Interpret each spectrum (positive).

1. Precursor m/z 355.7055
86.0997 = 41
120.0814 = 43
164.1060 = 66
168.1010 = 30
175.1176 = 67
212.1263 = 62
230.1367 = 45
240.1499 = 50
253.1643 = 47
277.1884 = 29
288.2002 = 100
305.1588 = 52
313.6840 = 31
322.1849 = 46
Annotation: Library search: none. Formula: undetermined. RT 3.9 min.

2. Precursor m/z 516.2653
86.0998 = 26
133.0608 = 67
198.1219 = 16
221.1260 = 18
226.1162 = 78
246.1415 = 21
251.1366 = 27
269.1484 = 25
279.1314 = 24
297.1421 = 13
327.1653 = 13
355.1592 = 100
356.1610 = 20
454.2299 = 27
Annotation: Ion formula probably C27H38N3O7+. A better scan would help confirm this. RT 3.9 min.
Peaks: 133.0608 C4H9N2O3+; 198.1219 C9H16N3O2+; 269.1484 C13H21N2O4+; 297.1421 C14H21N2O5+; 454.2299 C25H32N3O5+ (C2H6O2 lost)

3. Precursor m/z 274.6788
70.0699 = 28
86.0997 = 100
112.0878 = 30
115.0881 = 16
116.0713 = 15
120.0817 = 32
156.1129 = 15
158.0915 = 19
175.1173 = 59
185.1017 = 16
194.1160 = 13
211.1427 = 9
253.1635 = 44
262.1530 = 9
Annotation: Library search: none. Formula: undetermined. RT 4.0 min.

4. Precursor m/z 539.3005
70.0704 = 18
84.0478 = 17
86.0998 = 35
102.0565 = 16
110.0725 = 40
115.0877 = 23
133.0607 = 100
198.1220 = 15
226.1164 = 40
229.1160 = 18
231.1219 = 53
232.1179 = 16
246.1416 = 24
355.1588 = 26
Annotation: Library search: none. Formula: undetermined. Low-mass fragments fit 115.0877 C5H11N2O+, 102.0565 C4H8NO2+. RT 4.0 min.

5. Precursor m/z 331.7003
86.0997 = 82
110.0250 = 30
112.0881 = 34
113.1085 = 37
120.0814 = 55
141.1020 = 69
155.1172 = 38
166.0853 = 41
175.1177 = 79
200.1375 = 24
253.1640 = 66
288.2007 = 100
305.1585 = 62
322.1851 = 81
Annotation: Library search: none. Formula: undetermined. Low-mass fragments fit 113.1085 C6H13N2+. RT 4.1 min.

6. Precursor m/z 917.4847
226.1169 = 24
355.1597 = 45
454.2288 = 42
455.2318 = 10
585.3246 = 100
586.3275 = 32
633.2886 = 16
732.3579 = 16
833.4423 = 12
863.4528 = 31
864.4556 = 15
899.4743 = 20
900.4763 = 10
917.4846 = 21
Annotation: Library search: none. Formula: undetermined. Losses from the precursor: H2O to 899.4743, 3 H2O to 863.4528. RT 4.1 min.

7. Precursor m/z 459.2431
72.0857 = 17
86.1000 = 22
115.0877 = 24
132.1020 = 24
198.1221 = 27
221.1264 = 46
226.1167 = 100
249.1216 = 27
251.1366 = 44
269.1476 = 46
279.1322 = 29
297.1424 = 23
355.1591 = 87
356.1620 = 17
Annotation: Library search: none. Formula: undetermined. Low-mass fragments fit 115.0877 C5H11N2O+. RT 4.1 min.

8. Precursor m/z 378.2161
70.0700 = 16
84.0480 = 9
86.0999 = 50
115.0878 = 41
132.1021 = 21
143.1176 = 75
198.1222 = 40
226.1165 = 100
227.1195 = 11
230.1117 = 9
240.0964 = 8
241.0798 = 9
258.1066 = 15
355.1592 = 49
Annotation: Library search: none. Formula: undetermined. Low-mass fragments fit 115.0878 C5H11N2O+. RT 4.1 min.

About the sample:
Source given for the study: food metagenome
MS platform: maXis
Sample: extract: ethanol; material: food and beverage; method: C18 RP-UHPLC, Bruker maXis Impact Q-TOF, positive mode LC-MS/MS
Study: Global Foodomics dataset 3500
Keywords: food
MassIVE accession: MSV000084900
